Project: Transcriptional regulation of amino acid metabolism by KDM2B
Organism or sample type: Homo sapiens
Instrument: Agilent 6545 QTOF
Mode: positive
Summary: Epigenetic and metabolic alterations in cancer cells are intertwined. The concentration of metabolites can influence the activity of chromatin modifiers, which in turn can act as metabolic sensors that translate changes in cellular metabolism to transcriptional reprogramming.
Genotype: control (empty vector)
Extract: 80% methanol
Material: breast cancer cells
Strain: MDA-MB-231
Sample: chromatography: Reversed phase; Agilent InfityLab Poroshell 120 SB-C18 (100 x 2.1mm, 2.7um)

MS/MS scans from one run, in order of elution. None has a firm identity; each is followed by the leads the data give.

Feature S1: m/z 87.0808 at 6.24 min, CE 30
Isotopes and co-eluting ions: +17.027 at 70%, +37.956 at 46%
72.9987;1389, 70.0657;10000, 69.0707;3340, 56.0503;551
Losses from the precursor: H2O to 69.0707. No formula scored well. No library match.

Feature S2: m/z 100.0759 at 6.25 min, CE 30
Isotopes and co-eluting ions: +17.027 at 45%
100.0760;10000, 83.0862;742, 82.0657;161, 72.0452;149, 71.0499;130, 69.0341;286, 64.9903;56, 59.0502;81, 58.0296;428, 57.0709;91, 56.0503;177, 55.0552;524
Tentative composition C5H10NO+. Estimated probability 0.85.
Annotated peaks: 55.0552: C4H7+ (CH3NO lost); 56.0503: C3H6N+ (C2H4O lost); 57.0709: C4H9+ (HNCO lost); 58.0296: C2H4NO+ (C3H6 lost); 59.0502: C3H7O+ (C2H3N lost); 69.0341: C4H5O+ (CH5N lost); 71.0499: C4H7O+ (CH3N lost); 72.0452: C3H6NO+ (C2H4 lost); 82.0657: C5H8N+ (H2O lost); 100.0760: precursor

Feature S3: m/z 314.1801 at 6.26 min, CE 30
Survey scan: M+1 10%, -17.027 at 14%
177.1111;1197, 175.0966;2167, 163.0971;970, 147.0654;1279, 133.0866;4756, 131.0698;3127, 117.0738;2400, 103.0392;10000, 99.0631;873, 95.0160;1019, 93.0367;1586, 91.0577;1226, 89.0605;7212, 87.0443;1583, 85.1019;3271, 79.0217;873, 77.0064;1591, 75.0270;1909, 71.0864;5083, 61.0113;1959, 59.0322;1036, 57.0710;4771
Tentative composition C12H28NO8+. Estimated probability 0.63.
Annotated peaks: 57.0710: C4H9+; 71.0864: C5H11+; 85.1019: C6H13+; 87.0443: C4H7O2+; 89.0605: C4H9O2+; 103.0392: C4H7O3+; 131.0698: C6H11O3+ (C6H17NO5 lost); 133.0866: C6H13O3+ (C6H15NO5 lost); 147.0654: C6H11O4+ (C6H17NO4 lost); 163.0971: C7H15O4+ (C5H13NO4 lost)
